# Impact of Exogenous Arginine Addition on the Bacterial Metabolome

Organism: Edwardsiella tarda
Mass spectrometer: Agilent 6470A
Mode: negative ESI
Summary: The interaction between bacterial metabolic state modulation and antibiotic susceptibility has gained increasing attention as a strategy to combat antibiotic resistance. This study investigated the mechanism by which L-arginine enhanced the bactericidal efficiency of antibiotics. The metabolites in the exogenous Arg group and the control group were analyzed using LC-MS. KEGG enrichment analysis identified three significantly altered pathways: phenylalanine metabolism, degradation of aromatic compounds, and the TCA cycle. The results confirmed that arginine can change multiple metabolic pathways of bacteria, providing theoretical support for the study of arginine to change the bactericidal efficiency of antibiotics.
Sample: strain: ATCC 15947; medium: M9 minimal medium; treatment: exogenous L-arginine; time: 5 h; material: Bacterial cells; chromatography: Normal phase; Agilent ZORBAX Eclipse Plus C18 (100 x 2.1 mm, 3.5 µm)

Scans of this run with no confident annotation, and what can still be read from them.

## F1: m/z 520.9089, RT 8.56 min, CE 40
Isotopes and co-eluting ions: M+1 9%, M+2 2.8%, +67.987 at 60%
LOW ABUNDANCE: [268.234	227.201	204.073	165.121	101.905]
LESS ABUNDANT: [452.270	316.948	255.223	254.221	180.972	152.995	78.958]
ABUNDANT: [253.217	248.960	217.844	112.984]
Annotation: Reads as inorganic or metal-containing ion. This scan alone may not settle the call. Estimated probability 0.78.

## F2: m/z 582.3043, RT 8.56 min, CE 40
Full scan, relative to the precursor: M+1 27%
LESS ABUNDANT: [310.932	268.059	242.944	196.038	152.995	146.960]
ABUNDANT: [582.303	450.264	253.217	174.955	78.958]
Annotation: Ion formula probably C26H49NO11P-. Likely class: Glycerophospholipids. Estimated probability 0.84.
Fragment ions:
- m/z 78.958 O3P-
- m/z 152.995 C3H6O5P-
- m/z 253.217 C16H29O2-
- m/z 582.303 precursor

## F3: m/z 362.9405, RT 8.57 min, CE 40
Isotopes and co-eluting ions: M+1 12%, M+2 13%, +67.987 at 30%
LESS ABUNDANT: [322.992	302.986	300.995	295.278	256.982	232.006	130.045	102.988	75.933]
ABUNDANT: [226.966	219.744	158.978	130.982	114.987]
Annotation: Reads as inorganic or metal-containing ion. Estimated probability 0.80.

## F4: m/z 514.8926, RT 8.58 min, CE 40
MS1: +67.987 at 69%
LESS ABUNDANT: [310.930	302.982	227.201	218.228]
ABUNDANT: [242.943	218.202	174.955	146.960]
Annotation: Reads as inorganic or metal-containing ion. Estimated probability 0.80.

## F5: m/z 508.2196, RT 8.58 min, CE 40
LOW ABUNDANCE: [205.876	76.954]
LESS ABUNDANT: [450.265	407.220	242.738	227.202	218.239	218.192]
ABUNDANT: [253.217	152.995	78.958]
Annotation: Candidate ion formulas, none certain: C23H40ClNO7P-, score 0.19. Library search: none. The spectrum may be mixed.

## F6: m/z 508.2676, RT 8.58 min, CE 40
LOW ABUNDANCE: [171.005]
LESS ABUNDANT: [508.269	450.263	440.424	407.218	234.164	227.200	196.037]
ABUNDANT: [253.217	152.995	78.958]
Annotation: Probably LPS 17:1, C23H44NO9P, as [M-H]-. Estimated probability 0.89. The spectrum may be mixed.
Fragment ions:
- m/z 78.958 O3P-
- m/z 152.995 C3H6O5P-
- m/z 171.005 C3H8O6P-
- m/z 227.200 C14H27O2-
- m/z 253.217 C16H29O2-
- m/z 407.218 C19H36O7P-
- m/z 508.269 precursor

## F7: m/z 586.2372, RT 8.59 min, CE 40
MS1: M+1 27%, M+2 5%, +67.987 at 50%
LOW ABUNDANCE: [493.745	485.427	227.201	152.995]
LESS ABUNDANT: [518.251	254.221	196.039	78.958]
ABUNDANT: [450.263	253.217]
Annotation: Candidate ion formulas, none certain: C27H41NO11P-, score 0.30. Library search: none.

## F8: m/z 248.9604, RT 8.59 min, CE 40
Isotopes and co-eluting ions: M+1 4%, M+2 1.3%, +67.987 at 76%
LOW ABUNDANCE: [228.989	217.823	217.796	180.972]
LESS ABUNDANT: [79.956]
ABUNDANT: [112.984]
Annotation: The ion is C10H2O6P-. Possibly formed in the source. Much of the strong signal is not assigned to this ion.

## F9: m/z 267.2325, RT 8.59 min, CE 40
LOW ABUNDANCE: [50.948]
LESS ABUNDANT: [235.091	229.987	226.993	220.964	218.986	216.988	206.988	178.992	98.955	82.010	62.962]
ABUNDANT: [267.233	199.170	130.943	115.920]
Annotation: Ion formula probably C17H31O2-. Possibly formed in the source. The spectrum may be mixed.

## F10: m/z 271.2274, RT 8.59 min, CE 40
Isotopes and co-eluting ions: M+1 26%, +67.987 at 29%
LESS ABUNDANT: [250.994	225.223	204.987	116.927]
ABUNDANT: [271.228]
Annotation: Ion formula probably C16H31O3-.

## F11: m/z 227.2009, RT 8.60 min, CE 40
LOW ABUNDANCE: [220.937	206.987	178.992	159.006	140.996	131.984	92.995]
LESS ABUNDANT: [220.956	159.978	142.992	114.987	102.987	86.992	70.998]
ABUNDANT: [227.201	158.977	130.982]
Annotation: Ion formula probably C14H27O2-. This scan alone may not settle the call. Much of the strong signal is not assigned to this ion. The spectrum may be mixed.

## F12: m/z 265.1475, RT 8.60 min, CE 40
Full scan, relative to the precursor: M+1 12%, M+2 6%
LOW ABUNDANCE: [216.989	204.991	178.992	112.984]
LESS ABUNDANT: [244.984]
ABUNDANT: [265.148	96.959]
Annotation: Likely Dodecyl sulfate, CCCCCCCCCCCCOS(=O)(=O)O or a close isomer (C12H26O4S, [M-H]-). Likely class: Organic sulfuric acids and derivatives. Estimated probability 0.89.
Structure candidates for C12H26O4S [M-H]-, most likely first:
- Dodecyl sulfate, CCCCCCCCCCCCOS(=O)(=O)O 89%
- none of these 11%
Fragment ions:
- m/z 96.959 HO4S-
- m/z 265.148 precursor

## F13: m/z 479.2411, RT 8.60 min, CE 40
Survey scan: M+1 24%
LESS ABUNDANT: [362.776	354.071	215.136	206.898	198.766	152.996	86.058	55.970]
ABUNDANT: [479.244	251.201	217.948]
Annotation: Ion formula probably C22H40O9P-. This scan alone may not settle the call.

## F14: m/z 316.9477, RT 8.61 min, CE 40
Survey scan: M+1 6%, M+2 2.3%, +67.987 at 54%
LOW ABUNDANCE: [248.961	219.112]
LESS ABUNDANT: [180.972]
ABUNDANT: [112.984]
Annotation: Ion formula probably C13H2O8P-. Possibly formed in the source. Much of the strong signal is not assigned to this ion.

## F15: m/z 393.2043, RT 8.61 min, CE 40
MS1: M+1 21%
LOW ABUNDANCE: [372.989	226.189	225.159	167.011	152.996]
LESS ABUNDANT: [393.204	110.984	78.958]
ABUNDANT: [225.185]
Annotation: Ion C18H34O7P-, likely [M-H]- of C18H35O7P; structure open. Likely class: Glycerophospholipids. Estimated probability 0.82.
Structure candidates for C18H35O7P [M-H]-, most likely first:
- CCCCC=CCCCCCCCC(=O)OCC(O)COP(=O)(O)OC (in silico) 11%
- CCCCC=CCCCCCCCC(=O)OC(CO)COP(=O)(O)OC (in silico) 7%
- none of these 82%
Fragment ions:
- m/z 78.958 O3P-
- m/z 110.984 CH4O4P-
- m/z 225.185 C14H25O2-
- m/z 393.204 precursor
